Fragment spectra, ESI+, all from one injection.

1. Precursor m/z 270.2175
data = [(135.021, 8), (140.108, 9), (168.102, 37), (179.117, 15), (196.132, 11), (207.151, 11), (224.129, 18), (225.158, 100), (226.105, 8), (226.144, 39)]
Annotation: Tentative composition C14H28N3O2+. Retention time: 750 s.
Assigned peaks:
  225.158 C12H21N2O2+
  196.132 C11H18NO2+
  168.102 C9H14NO2+

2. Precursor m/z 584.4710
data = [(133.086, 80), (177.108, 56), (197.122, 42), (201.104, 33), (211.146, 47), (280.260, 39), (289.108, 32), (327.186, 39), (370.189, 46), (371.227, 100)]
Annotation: Tentative composition C30H66NO9+. Retention time: 589 s.

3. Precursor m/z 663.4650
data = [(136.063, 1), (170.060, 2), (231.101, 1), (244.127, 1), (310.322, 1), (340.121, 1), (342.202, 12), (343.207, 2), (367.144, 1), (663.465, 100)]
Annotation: Tentative composition C33H68NaO11+. This ion alone may not settle the call. Retention time: 563 s.
Assigned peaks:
  663.465 C33H68NaO11+ (precursor)
  231.101 C14H15O3+

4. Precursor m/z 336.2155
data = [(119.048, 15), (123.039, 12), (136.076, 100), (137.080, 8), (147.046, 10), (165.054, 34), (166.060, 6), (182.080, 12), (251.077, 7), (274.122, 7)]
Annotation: [M+H]+ of C19H29NO4; a weak lead is C10:0 N-Acyl Tyrosine, CCCCCCCCCC(=O)NC(Cc1ccc(O)cc1)C(=O)O or something close to it. This scan alone may not settle the call. Retention time: 494 s.
Assigned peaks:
  182.080 C9H12NO3+
  165.054 C9H9O3+
  136.076 C8H10NO+
  119.048 C8H7O+
Chance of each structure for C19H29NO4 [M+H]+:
  0.39 C10:0 N-Acyl Tyrosine, CCCCCCCCCC(=O)NC(Cc1ccc(O)cc1)C(=O)O
  0.61 not listed

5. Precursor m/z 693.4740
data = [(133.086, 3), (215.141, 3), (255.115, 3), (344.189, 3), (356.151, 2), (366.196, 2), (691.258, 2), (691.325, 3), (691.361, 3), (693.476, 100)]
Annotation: Tentative composition C34H70NaO12+. This ion alone may not settle the call. Retention time: 542 s.

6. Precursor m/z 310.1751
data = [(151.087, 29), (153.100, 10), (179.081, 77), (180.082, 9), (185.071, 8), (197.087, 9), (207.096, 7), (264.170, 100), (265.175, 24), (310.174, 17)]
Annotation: Likely formula C15H23N3O4 ([M+H]+, ion C15H24N3O4+). Likely class: Carboxylic acids and derivatives. This scan alone may not settle the call. Retention time: 491 s.
Assigned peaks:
  310.174 C15H24N3O4+ (precursor)
  264.170 C14H22N3O2+
  179.081 C9H11N2O2+

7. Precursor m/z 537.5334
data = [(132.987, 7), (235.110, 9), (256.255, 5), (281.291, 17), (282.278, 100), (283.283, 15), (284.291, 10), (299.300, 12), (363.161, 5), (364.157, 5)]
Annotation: [M+H]+ of C34H68N2O2; a weak lead is N-[2-(hexadecanoylamino)ethyl]hexadecanamide, CCCCCCCCCCCCCCCC(=O)NCCNC(=O)CCCCCCCCCCCCCCC or something close to it. This scan alone may not settle the call. Retention time: 615 s.
Assigned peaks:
  282.278 C18H36NO+
Chance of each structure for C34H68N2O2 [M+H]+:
  0.70 N-[2-(hexadecanoylamino)ethyl]hexadecanamide, CCCCCCCCCCCCCCCC(=O)NCCNC(=O)CCCCCCCCCCCCCCC
  0.30 not listed

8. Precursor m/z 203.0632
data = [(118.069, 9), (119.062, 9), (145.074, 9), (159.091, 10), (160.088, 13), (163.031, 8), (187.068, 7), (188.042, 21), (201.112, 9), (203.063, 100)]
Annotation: Composition C11H11N2S+; not identified further. This scan alone may not settle the call. Retention time: 596 s.

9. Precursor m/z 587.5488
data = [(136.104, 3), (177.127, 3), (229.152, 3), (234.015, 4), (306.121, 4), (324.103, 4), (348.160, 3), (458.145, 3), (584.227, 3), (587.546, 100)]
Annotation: Composition C36H72N2NaO2+; not identified further. This ion alone may not settle the call. Retention time: 598 s.

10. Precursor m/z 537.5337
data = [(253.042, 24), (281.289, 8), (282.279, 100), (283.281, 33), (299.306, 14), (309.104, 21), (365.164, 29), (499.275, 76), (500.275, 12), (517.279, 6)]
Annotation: Likely N-[2-(hexadecanoylamino)ethyl]hexadecanamide, CCCCCCCCCCCCCCCC(=O)NCCNC(=O)CCCCCCCCCCCCCCC or a close isomer (C34H68N2O2, [M+H]+). Some main peaks are unassigned, so the spectrum may be mixed. Retention time: 667 s.

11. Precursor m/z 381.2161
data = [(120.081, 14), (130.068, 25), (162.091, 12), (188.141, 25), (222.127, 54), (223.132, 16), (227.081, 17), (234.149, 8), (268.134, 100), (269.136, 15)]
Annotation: Tentative composition C23H29N2O3+. This scan alone may not settle the call. Retention time: 487 s.
Assigned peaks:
  268.134 C17H18NO2+
  234.149 C14H20NO2+
  227.081 C13H11N2O2+
  222.127 C16H16N+
  162.091 C10H12NO+
  120.081 C8H10N+

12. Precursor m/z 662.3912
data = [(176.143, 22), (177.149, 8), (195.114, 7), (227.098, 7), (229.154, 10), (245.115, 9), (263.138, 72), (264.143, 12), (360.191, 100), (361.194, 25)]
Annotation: Tentative composition C37H52N5O6+. Retention time: 502 s.
Assigned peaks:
  360.191 C19H26N3O4+
  263.138 C14H19N2O3+
  245.115 C15H17O3+
  229.154 C11H21N2O3+
  227.098 C5H15N4O6+
  176.143 C12H18N+

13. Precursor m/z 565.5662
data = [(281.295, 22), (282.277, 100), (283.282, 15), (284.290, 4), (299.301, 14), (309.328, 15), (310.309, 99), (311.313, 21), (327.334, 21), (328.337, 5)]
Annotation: Likely N-[2-(hexadecanoylamino)ethyl]octadecanamide, CCCCCCCCCCCCCCCCCC(=O)NCCNC(=O)CCCCCCCCCCCCCCC or a close isomer (C36H72N2O2, [M+H]+). This scan alone may not settle the call. Retention time: 578 s.
Assigned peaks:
  310.309 C20H40NO+
  282.277 C18H36NO+
  281.295 C18H37N2+
Chance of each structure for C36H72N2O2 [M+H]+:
  0.73 N-[2-(hexadecanoylamino)ethyl]octadecanamide, CCCCCCCCCCCCCCCCCC(=O)NCCNC(=O)CCCCCCCCCCCCCCC
  0.27 not listed

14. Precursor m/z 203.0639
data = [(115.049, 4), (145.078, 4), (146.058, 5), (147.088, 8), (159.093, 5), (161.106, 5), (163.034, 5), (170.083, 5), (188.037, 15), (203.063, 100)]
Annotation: Composition C11H11N2S+; not identified further. This scan alone may not settle the call. Retention time: 610 s.

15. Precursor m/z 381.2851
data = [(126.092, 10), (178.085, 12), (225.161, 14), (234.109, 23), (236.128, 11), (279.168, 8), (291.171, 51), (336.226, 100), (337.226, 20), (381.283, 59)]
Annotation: Likely formula C20H36N4O3 ([M+H]+, ion C20H37N4O3+). Retention time: 659 s.
Assigned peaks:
  381.283 C20H37N4O3+ (precursor)
  336.226 C18H30N3O3+
  279.168 C15H23N2O3+
  236.128 C13H18NO3+
  178.085 C10H12NO2+
  126.092 C7H12NO+
Chance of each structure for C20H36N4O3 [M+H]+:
  0.11 CCCCN1C(=O)C(CC(=O)NCCCN(C)C)CC(C(=O)N(C)C)=C1C
  0.89 not listed

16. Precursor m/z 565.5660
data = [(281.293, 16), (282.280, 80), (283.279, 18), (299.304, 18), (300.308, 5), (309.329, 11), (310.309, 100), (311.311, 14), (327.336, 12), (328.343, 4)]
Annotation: Likely N-[2-(hexadecanoylamino)ethyl]octadecanamide, CCCCCCCCCCCCCCCCCC(=O)NCCNC(=O)CCCCCCCCCCCCCCC or a close isomer (C36H72N2O2, [M+H]+). Retention time: 563 s.
Assigned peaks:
  327.336 C20H43N2O+
  310.309 C20H40NO+
  299.304 C18H39N2O+
  282.280 C18H36NO+
  281.293 C18H37N2+
Chance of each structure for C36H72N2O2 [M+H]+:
  0.72 N-[2-(hexadecanoylamino)ethyl]octadecanamide, CCCCCCCCCCCCCCCCCC(=O)NCCNC(=O)CCCCCCCCCCCCCCC
  0.28 not listed

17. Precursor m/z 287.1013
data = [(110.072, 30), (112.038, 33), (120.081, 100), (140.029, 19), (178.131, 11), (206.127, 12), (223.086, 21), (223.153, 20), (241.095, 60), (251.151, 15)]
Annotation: Precursor loses CH2O2 to 241.095, CH2O2 + H2O to 223.086. Fragments with one fitting formula: 112.038 C5H6NO2+. Retention time: 507 s.

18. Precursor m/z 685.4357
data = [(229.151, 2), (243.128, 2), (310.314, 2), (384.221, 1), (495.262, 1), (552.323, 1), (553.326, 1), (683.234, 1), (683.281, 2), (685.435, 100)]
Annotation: Tentative composition C42H63NaO4P+. This ion alone may not settle the call. Retention time: 602 s.

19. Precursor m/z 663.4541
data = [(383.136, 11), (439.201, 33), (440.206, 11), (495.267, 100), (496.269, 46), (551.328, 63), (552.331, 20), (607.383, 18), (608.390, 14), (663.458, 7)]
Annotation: Likely Tris(2,4-di-tert-butylphenyl)phosphate, CC(C)(C)c1ccc(OP(=O)(Oc2ccc(C(C)(C)C)cc2C(C)(C)C)Oc2ccc(C(C)(C)C)cc2C(C)(C)C)c(C(C)(C)C)c1 (C42H63O4P, [M+H]+). Retention time: 600 s.
Assigned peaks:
  663.458 C42H64O4P+ (precursor)
  551.328 C34H48O4P+
  495.267 C30H40O4P+
  439.201 C26H32O4P+
Chance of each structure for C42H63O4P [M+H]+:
  0.82 Tris(2,4-di-tert-butylphenyl)phosphate, CC(C)(C)c1ccc(OP(=O)(Oc2ccc(C(C)(C)C)cc2C(C)(C)C)Oc2ccc(C(C)(C)C)cc2C(C)(C)C)c(C(C)(C)C)c1
  0.18 not listed

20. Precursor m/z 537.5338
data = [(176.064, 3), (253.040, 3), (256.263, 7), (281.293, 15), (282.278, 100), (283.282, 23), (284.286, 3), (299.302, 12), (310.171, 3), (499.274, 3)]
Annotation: [M+H]+ of C34H68N2O2; a weak lead is N-[2-(hexadecanoylamino)ethyl]hexadecanamide, CCCCCCCCCCCCCCCC(=O)NCCNC(=O)CCCCCCCCCCCCCCC or something close to it. This scan alone may not settle the call. Retention time: 621 s.
Assigned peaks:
  282.278 C18H36NO+
  281.293 C18H37N2+
  256.263 C16H34NO+
Chance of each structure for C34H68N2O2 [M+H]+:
  0.59 N-[2-(hexadecanoylamino)ethyl]hexadecanamide, CCCCCCCCCCCCCCCC(=O)NCCNC(=O)CCCCCCCCCCCCCCC
  0.41 not listed

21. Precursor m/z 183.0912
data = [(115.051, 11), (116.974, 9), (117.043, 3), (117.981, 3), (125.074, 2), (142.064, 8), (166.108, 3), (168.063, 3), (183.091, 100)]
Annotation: Composition C12H11N2+; not identified further. Retention time: 652 s.

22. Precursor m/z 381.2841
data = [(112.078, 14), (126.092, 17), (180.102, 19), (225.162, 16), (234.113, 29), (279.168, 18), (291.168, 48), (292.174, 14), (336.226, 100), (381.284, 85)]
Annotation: Likely formula C20H36N4O3 ([M+H]+, ion C20H37N4O3+). Retention time: 691 s.
Assigned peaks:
  336.226 C18H30N3O3+
  279.168 C15H23N2O3+
  225.162 C17H21+
  180.102 C10H14NO2+
  126.092 C7H12NO+
Chance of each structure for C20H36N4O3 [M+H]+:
  0.11 CCCCN1C(=O)C(CC(=O)NCCCN(C)C)CC(C(=O)N(C)C)=C1C
  0.89 not listed

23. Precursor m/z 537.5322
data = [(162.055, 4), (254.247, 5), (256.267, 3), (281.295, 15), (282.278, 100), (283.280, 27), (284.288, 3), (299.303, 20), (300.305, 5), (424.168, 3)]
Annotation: [M+H]+ of C34H68N2O2; a weak lead is N-[2-(hexadecanoylamino)ethyl]hexadecanamide, CCCCCCCCCCCCCCCC(=O)NCCNC(=O)CCCCCCCCCCCCCCC or something close to it. Likely class: Fatty Acyls. This scan alone may not settle the call. Retention time: 659 s.
Assigned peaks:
  299.303 C18H39N2O+
  282.278 C18H36NO+
  281.295 C18H37N2+
  254.247 C16H32NO+
Chance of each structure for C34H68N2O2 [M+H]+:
  0.67 N-[2-(hexadecanoylamino)ethyl]hexadecanamide, CCCCCCCCCCCCCCCC(=O)NCCNC(=O)CCCCCCCCCCCCCCC
  0.33 not listed

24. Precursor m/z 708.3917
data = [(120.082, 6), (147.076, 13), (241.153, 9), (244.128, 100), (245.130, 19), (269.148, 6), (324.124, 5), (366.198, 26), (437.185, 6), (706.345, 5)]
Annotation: Tentative composition C38H54N5O8+. This scan alone may not settle the call. Retention time: 530 s.
Assigned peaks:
  324.124 C20H14N5+
  269.148 C13H21N2O4+
  244.128 C10H18N3O4+
  241.153 C12H21N2O3+
  147.076 C5H11N2O3+

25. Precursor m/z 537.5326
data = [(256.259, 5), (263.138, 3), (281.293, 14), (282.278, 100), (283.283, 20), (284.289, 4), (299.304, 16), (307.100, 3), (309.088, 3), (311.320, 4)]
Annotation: [M+H]+ of C34H68N2O2; a weak lead is N-[2-(hexadecanoylamino)ethyl]hexadecanamide, CCCCCCCCCCCCCCCC(=O)NCCNC(=O)CCCCCCCCCCCCCCC or something close to it. This scan alone may not settle the call. Retention time: 620 s.
Assigned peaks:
  299.304 C18H39N2O+
  282.278 C18H36NO+
  281.293 C18H37N2+
Chance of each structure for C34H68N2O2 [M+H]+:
  0.70 N-[2-(hexadecanoylamino)ethyl]hexadecanamide, CCCCCCCCCCCCCCCC(=O)NCCNC(=O)CCCCCCCCCCCCCCC
  0.30 not listed

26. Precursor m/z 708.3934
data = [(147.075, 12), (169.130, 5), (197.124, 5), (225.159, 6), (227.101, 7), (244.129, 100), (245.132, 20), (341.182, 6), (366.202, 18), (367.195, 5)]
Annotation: Tentative composition C38H54N5O8+. This scan alone may not settle the call. Retention time: 533 s.
Assigned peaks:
  367.195 C17H27N4O5+
  366.202 C18H28N3O5+
  341.182 C15H25N4O5+
  244.129 C10H18N3O4+
  225.159 C12H21N2O2+
  197.124 C5H17N4O4+

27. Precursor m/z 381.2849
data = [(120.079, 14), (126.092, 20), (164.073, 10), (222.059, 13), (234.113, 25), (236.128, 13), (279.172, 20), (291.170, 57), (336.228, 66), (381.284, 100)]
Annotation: Tentative composition C20H37N4O3+. This scan alone may not settle the call. Retention time: 592 s.

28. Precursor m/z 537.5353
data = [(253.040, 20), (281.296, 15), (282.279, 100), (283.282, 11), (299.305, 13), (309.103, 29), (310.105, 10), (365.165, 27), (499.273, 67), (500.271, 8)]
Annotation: Likely N-[2-(hexadecanoylamino)ethyl]hexadecanamide, CCCCCCCCCCCCCCCC(=O)NCCNC(=O)CCCCCCCCCCCCCCC or a close isomer (C34H68N2O2, [M+H]+). Retention time: 669 s.

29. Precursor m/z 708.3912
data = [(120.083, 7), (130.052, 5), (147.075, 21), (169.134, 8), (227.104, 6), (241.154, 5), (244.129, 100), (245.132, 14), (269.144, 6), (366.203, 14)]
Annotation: Tentative composition C38H54N5O8+. This scan alone may not settle the call. Retention time: 534 s.
Assigned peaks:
  269.144 C8H21N4O6+
  244.129 C10H18N3O4+
  241.154 C12H21N2O3+
  147.075 C5H11N2O3+

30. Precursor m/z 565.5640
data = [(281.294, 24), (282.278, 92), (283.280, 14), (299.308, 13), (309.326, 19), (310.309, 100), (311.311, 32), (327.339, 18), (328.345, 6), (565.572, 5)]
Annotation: Likely N-[2-(hexadecanoylamino)ethyl]octadecanamide, CCCCCCCCCCCCCCCCCC(=O)NCCNC(=O)CCCCCCCCCCCCCCC or a close isomer (C36H72N2O2, [M+H]+). Retention time: 610 s.
Assigned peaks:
  310.309 C20H40NO+
  309.326 C20H41N2+
  282.278 C18H36NO+
  281.294 C18H37N2+
Chance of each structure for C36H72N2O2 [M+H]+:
  0.75 N-[2-(hexadecanoylamino)ethyl]octadecanamide, CCCCCCCCCCCCCCCCCC(=O)NCCNC(=O)CCCCCCCCCCCCCCC
  0.25 not listed

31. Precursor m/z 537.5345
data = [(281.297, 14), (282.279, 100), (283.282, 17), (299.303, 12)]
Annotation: [M+H]+ of C34H68N2O2; a weak lead is N-[2-(hexadecanoylamino)ethyl]hexadecanamide, CCCCCCCCCCCCCCCC(=O)NCCNC(=O)CCCCCCCCCCCCCCC or something close to it. Likely class: Fatty Acyls. This scan alone may not settle the call. Retention time: 628 s.
Assigned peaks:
  299.303 C18H39N2O+
  282.279 C18H36NO+
Chance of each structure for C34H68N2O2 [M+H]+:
  0.53 N-[2-(hexadecanoylamino)ethyl]hexadecanamide, CCCCCCCCCCCCCCCC(=O)NCCNC(=O)CCCCCCCCCCCCCCC
  0.47 not listed

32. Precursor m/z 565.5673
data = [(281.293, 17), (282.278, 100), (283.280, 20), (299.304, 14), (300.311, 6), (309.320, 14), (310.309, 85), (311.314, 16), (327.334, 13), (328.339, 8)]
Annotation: Likely N-[2-(hexadecanoylamino)ethyl]octadecanamide, CCCCCCCCCCCCCCCCCC(=O)NCCNC(=O)CCCCCCCCCCCCCCC or a close isomer (C36H72N2O2, [M+H]+). Retention time: 576 s.
Assigned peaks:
  327.334 C20H43N2O+
  310.309 C20H40NO+
  299.304 C18H39N2O+
  282.278 C18H36NO+
  281.293 C18H37N2+
Chance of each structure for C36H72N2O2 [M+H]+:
  0.72 N-[2-(hexadecanoylamino)ethyl]octadecanamide, CCCCCCCCCCCCCCCCCC(=O)NCCNC(=O)CCCCCCCCCCCCCCC
  0.28 not listed

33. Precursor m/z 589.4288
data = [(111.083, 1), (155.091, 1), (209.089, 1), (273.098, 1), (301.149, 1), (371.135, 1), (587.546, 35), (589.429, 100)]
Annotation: Tentative composition C30H62NaO9+. This ion alone may not settle the call. Retention time: 588 s.

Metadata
Source: Staphylococcus aureus
Mass spectrometer: maXis
Preparation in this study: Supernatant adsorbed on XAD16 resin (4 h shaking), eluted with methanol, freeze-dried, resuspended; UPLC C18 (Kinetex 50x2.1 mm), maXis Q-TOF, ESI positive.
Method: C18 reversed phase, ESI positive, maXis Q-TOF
Medium: BHI liquid medium
Material: culture supernatant XAD16 extract
Treatment: monoculture
Strain: JE2
Setting: anaerobic culture
Project: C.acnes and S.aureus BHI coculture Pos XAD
